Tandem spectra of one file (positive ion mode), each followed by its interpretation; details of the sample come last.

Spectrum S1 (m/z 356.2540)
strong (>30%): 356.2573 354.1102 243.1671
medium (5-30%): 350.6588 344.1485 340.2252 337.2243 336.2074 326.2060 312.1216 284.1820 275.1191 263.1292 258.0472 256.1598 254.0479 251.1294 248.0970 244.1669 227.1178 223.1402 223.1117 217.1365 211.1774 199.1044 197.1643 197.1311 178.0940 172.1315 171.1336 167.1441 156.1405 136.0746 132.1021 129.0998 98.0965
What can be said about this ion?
The ion is C18H34N3O4+. This scan alone may not settle the call. RT = 3.3 min

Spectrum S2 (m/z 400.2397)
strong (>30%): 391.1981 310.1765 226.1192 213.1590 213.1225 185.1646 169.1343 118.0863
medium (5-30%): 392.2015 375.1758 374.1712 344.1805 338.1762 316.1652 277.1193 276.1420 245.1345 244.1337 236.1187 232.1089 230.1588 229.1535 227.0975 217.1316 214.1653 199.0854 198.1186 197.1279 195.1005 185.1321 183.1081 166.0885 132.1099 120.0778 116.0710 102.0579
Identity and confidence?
Mass differences fit C4H8 to 344.1805. Low-mass fragments fit 118.0863 C5H12NO2+, 116.0710 C5H10NO2+. RT = 3.4 min

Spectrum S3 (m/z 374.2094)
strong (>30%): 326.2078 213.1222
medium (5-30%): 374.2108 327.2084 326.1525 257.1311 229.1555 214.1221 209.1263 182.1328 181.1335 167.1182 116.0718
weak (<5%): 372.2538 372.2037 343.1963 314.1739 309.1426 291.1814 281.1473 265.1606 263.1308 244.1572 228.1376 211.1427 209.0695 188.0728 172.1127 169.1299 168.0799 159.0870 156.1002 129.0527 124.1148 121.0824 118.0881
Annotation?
Mass differences fit CH4S to 326.2078. Low-mass fragments fit 116.0718 C5H10NO2+. RT = 3.4 min

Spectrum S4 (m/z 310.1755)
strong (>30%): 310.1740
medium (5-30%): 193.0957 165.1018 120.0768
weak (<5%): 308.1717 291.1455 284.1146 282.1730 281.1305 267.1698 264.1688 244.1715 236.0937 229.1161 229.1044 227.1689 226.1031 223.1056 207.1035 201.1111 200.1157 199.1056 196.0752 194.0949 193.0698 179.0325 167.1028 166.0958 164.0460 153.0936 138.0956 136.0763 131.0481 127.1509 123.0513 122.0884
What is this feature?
C15H24N3O4+; most likely C15H23N3O4 as [M+H]+. No structure assigned. Class: Carboxylic acids and derivatives. This scan alone may not settle the call. RT = 3.4 min.
Annotated peaks: m/z 310.1740 C15H24N3O4+ precursor; m/z 267.1698 C14H23N2O3+ (HNCO lost); m/z 264.1688 C14H22N3O2+ (CH2O2 lost); m/z 229.1161 C10H17N2O4+ (C5H7N lost); m/z 199.1056 C9H15N2O3+; m/z 194.0949 C14H12N+; m/z 193.0957 C10H13N2O2+; m/z 179.0325 C9H7O4+; m/z 166.0958 C8H12N3O+; m/z 165.1018 C9H13N2O+; m/z 164.0460 C7H6N3O2+; m/z 136.0763 C8H10NO+; m/z 131.0481 C9H7O+; m/z 120.0768 C3H10N3O2+

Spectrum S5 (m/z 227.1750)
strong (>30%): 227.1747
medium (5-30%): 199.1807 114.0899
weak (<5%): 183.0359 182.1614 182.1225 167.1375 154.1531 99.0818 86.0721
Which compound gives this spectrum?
Tentative composition C12H23N2O2+. RT = 3.4 min.
Annotated peaks: m/z 227.1747 C12H23N2O2+ precursor; m/z 199.1807 C11H23N2O+ (CO lost); m/z 114.0899 C6H12NO+; m/z 99.0818 C6H11O+

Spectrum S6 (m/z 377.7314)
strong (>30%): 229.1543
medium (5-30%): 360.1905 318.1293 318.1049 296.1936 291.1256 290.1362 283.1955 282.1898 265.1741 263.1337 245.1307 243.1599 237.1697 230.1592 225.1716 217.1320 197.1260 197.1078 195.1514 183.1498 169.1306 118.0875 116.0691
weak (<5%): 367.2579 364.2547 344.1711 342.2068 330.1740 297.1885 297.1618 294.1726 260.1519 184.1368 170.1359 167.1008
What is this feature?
Low-mass fragments fit 118.0875 C5H12NO2+, 116.0691 C5H10NO2+. RT = 3.4 min

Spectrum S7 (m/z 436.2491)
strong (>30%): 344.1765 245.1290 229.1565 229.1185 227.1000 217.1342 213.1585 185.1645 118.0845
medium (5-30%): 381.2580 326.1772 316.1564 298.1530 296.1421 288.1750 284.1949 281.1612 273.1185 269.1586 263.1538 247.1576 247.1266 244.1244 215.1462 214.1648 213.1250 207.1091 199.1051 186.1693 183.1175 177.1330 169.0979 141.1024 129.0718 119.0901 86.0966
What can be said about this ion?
Low-mass fragments fit 118.0845 C5H12NO2+, 86.0966 C5H12N+. RT = 3.4 min

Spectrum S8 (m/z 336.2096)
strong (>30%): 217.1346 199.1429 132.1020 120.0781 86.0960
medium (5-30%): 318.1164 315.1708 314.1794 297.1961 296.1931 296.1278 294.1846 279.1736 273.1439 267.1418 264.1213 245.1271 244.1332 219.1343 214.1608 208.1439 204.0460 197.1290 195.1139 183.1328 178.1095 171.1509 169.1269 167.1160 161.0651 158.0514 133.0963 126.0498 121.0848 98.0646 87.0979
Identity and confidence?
Low-mass fragments fit 171.1509 C9H19N2O+, 121.0848 C5H13O3+, 86.0960 C5H12N+. RT = 3.5 min

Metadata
Organism: Staphylococcus epidermidis
Mass spectrometer: maXis
Study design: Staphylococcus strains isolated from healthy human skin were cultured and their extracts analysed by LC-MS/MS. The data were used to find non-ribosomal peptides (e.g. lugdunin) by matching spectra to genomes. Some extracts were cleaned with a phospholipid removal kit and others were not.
Extract: methanol
Setting: healthy human skin isolate
Material: bacterial culture supernatant extract
Medium: Tryptic Soy Broth
Project: Staphylococcus healthy skin isolates
